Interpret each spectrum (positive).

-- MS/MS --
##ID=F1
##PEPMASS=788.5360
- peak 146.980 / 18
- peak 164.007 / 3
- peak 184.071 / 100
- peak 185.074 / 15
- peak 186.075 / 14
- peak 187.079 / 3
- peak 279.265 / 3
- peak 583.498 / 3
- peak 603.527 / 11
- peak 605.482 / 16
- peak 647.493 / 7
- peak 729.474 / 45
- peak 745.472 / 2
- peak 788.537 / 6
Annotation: Probably PS 36:2, C42H78NO10P, as [M+H]+. Confidence 0.85. tR 3305 s.
Peak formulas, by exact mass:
  184.071 = C5H15NO4P+
  603.527 = C39H71O4+
  605.482 = C34H70O6P+
  647.493 = C36H72O7P+
  788.537 = C42H79NO10P+ precursor

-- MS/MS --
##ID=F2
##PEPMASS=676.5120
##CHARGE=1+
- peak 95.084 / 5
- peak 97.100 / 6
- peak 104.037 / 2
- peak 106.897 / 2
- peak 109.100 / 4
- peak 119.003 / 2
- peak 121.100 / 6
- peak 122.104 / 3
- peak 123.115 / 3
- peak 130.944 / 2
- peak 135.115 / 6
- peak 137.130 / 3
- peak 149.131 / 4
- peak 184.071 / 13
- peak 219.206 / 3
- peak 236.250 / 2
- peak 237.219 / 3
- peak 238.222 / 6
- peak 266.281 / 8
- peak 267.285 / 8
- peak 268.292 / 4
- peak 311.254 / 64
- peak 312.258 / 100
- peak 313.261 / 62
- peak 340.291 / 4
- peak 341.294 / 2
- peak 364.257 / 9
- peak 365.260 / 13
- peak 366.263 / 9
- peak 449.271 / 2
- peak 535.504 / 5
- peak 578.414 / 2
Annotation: Small ions: 135.115 C10H15+, 121.100 C9H13+, 97.100 C7H13+, 95.084 C7H11+. tR 3320 s.

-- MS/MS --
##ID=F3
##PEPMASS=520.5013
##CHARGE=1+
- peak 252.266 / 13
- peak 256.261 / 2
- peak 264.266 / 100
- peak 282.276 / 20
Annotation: Formula candidates: C32H67NNaO2+ 0.78. The first would be C32H67NO2 as [M+Na]+. If C32H67NNaO2+: main product ions: 282.276 C18H36NO+, 264.266 C18H34N+, 252.266 C17H34N+. tR 3367 s.

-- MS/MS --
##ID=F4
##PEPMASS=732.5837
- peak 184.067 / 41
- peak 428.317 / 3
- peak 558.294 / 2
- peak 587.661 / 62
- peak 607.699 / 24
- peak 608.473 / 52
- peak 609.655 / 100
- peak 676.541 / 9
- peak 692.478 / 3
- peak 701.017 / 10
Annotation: Ion formula probably C41H83NO7P+. Much of the strong signal is not assigned to this ion. tR 3380 s.

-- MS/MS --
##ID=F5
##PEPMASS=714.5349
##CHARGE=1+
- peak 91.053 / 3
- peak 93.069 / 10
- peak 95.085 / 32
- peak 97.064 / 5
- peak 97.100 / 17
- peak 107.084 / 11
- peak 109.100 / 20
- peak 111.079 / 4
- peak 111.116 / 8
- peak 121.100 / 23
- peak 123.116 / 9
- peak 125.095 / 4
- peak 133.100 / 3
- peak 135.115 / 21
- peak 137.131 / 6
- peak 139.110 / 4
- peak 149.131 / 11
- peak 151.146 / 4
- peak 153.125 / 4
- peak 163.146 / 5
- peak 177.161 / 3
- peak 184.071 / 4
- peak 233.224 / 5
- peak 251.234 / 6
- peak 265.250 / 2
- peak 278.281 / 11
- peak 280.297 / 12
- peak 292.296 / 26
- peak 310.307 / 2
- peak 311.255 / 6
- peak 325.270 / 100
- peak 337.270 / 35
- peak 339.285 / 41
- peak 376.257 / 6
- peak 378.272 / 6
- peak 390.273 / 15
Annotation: C40H77NO7P+; most likely C40H76NO7P as [M+H]+. No structure assigned. Class: Glycerophospholipids. Confidence 0.99. tR 3424 s.
Peak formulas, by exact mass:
  93.069 = C7H9+
  95.085 = C7H11+
  97.064 = C6H9O+
  97.100 = C7H13+
  107.084 = C8H11+
  109.100 = C8H13+
  111.079 = C7H11O+
  111.116 = C8H15+
  121.100 = C9H13+
  123.116 = C9H15+
  125.095 = C8H13O+
  135.115 = C10H15+
  137.131 = C10H17+
  149.131 = C11H17+
  151.146 = C11H19+
  163.146 = C12H19+
  184.071 = C5H15NO4P+
  233.224 = C17H29+
  251.234 = C17H31O+
  278.281 = C19H36N+
  280.297 = C19H38N+
  292.296 = C20H38N+
  311.255 = C19H35O3+
  325.270 = C20H37O3+
  337.270 = C21H37O3+
  339.285 = C21H39O3+
  376.257 = C19H39NO4P+
  378.272 = C19H41NO4P+
  390.273 = C20H41NO4P+

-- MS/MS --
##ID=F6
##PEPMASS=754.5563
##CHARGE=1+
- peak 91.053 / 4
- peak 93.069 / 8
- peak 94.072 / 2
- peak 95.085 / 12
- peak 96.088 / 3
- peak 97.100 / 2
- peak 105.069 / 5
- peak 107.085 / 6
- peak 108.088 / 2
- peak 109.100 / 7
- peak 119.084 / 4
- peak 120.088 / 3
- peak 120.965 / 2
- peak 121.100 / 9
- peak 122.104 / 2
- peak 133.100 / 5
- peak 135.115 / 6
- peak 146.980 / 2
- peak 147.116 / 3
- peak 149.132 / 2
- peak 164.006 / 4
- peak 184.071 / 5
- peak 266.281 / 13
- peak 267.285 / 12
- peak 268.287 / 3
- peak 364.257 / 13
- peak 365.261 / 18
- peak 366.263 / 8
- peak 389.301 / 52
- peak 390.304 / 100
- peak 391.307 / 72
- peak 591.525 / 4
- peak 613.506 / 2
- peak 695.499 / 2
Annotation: Small ions: 135.115 C10H15+, 133.100 C10H13+, 121.100 C9H13+, 109.100 C8H13+, 107.085 C8H11+, 95.085 C7H11+, 93.069 C7H9+. tR 3465 s.

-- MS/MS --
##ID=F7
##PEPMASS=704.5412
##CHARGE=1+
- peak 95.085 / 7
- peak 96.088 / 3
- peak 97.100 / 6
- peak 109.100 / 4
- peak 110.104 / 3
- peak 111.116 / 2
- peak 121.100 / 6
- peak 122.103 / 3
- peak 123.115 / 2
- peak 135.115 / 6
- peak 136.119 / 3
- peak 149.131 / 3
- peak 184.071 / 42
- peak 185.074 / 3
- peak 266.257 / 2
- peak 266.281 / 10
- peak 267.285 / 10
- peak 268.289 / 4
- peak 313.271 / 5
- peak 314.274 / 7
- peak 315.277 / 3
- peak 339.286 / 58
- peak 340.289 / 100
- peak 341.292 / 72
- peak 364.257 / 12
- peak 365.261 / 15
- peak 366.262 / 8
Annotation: Small ions: 135.115 C10H15+, 121.100 C9H13+, 97.100 C7H13+, 95.085 C7H11+. tR 3478 s.

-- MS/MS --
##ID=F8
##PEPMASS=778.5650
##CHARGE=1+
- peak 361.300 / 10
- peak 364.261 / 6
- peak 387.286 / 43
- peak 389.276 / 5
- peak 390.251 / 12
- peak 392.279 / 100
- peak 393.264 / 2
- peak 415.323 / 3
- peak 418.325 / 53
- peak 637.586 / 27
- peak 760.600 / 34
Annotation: Ion formula C45H81NO7P+; adduct and structure open. Class: Glycerophospholipids. A better scan would help confirm this. Confidence 0.95. tR 3518 s.
Peak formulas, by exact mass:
  387.286 = C25H39O3+
  637.586 = C44H77O2+

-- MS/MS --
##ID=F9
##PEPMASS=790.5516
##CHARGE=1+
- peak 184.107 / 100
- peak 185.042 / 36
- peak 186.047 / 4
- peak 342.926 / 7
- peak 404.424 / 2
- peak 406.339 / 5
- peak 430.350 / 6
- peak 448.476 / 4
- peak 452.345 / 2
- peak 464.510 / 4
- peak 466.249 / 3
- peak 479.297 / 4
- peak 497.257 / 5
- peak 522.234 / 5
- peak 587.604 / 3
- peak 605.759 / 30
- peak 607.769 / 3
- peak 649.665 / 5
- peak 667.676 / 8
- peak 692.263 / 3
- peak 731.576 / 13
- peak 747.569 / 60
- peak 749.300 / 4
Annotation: Ion formula probably C42H81NO10P+. Class: Glycerophospholipids. Confidence 0.56. tR 3521 s.
Peak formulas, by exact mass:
  185.042 = C8H9O5+
  406.339 = C22H49NO3P+

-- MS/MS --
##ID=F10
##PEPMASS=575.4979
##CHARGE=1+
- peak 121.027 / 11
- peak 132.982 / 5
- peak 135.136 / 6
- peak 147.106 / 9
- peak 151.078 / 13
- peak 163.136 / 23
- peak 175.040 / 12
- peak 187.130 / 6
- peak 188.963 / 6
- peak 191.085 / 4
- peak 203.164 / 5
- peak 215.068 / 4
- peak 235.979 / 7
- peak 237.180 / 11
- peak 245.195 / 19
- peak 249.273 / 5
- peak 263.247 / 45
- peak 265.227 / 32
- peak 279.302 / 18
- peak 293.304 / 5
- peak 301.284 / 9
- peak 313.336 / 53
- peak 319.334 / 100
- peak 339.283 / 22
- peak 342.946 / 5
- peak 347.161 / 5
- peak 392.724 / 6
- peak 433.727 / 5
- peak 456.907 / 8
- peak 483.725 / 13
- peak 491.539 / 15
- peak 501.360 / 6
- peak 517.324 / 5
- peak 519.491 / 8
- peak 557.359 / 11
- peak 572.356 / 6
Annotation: Ion formula probably C37H67O4+. Much of the strong signal is not assigned to this ion. tR 3574 s.

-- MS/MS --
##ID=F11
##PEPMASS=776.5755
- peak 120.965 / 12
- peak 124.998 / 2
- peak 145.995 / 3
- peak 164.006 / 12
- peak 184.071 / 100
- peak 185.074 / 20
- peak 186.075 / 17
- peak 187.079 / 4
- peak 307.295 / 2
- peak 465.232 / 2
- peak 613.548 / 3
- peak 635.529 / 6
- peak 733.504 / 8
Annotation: Probably PC 34:1;O, C42H82NO9P, as [M+H]+. Confidence 0.84. tR 3579 s.
Peak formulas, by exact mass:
  184.071 = C5H15NO4P+
  635.529 = C36H76O6P+

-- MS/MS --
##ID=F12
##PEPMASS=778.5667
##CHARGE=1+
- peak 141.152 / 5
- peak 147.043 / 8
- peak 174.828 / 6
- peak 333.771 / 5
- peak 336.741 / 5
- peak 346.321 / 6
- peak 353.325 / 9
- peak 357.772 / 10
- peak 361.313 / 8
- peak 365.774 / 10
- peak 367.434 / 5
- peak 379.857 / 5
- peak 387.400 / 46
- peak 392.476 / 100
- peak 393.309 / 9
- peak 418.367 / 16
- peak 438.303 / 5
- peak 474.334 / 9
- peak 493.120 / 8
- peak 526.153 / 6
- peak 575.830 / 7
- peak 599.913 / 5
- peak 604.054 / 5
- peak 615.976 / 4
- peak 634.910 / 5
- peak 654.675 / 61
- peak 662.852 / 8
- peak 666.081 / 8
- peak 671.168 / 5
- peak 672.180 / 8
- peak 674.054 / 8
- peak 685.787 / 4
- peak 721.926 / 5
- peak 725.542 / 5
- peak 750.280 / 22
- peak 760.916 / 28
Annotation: Ion formula C45H81NO7P+; adduct and structure open. A better scan would help confirm this. Much of the strong signal is not assigned to this ion. tR 3581 s.

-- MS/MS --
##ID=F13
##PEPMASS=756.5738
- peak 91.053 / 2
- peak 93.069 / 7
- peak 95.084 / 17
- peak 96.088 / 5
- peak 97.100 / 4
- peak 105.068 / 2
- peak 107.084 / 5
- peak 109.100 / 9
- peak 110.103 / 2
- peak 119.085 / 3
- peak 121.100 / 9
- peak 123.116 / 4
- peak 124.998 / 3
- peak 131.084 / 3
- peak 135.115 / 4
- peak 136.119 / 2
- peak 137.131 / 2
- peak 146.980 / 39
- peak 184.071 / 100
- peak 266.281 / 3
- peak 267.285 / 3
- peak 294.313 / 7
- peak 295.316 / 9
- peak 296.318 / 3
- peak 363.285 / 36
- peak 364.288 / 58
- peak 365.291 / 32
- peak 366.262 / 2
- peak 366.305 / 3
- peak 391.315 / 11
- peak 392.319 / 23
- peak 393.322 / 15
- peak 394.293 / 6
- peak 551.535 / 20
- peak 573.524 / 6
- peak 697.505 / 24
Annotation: Ion formula probably C43H81NO7P+. The selected precursor is its M+2 isotope peak. tR 3585 s.

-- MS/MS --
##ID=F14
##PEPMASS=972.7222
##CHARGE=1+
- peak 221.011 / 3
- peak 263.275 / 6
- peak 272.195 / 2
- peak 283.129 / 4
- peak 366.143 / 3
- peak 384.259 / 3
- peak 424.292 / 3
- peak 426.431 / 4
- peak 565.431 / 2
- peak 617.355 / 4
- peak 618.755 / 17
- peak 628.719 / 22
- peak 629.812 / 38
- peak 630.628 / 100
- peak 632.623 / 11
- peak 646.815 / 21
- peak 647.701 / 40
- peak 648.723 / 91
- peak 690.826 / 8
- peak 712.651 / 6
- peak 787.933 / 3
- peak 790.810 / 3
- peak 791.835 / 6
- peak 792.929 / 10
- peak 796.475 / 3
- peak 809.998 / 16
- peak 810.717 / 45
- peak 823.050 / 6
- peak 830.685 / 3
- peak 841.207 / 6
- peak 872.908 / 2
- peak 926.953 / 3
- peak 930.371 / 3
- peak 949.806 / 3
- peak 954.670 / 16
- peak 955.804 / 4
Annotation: Ion formula probably C54H102NO13+. A better scan would help confirm this. tR 3599 s.

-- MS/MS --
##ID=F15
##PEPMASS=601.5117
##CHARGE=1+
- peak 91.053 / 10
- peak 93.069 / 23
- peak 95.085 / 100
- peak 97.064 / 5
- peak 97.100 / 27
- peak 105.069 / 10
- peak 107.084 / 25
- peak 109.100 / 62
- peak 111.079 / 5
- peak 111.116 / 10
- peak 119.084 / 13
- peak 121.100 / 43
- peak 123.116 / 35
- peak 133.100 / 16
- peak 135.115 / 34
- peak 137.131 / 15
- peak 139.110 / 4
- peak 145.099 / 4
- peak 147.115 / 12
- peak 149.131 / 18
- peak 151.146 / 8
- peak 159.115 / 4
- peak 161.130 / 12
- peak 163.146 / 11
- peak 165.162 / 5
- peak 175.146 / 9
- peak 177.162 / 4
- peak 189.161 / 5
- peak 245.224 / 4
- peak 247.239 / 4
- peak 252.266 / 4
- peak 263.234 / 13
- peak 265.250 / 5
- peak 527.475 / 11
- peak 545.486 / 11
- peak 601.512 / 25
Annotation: C39H69O4+; most likely C39H70O5 as [M+H-H2O]+. No structure assigned. Confidence 0.85. tR 3603 s.
Peak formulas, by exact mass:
  91.053 = C7H7+
  93.069 = C7H9+
  95.085 = C7H11+
  97.064 = C6H9O+
  97.100 = C7H13+
  105.069 = C8H9+
  107.084 = C8H11+
  109.100 = C8H13+
  111.079 = C7H11O+
  111.116 = C8H15+
  119.084 = C9H11+
  121.100 = C9H13+
  123.116 = C9H15+
  133.100 = C10H13+
  135.115 = C10H15+
  137.131 = C10H17+
  145.099 = C11H13+
  147.115 = C11H15+
  149.131 = C11H17+
  151.146 = C11H19+
  159.115 = C12H15+
  161.130 = C12H17+
  163.146 = C12H19+
  165.162 = C12H21+
  175.146 = C13H19+
  177.162 = C13H21+
  189.161 = C14H21+
  247.239 = C18H31+
  263.234 = C18H31O+
  265.250 = C18H33O+
  527.475 = C36H63O2+
  545.486 = C36H65O3+
  601.512 = C39H69O4+ precursor

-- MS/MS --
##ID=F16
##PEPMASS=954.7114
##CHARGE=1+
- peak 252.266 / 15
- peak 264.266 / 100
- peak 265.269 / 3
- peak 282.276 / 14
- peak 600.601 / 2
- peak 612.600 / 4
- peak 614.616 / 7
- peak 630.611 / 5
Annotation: A weak lead: Hex2Cer 42:2;O2, C54H101NO13, [M+H-H2O]+. Confidence 0.60. tR 3610 s.
Peak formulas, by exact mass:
  252.266 = C17H34N+
  264.266 = C18H34N+
  282.276 = C18H36NO+
  614.616 = C42H80NO+
  630.611 = C42H80NO2+

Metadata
Organism: Homo sapiens
Acquired on: LTQ Orbitrap Velos
This injection: strain: Calu-3; method: lipidomics LC-MS/MS, positive mode, C18 column, LTQ Orbitrap Velos; time: 24 h; material: cultured lung cells, lipid extract; extract: MPLEx chloroform/methanol, organic phase (lipids); treatment: pandemic H1N1 influenza virus (Cal04)
Dataset: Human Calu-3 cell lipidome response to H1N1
Keywords: omics, lipidomics, H7N9
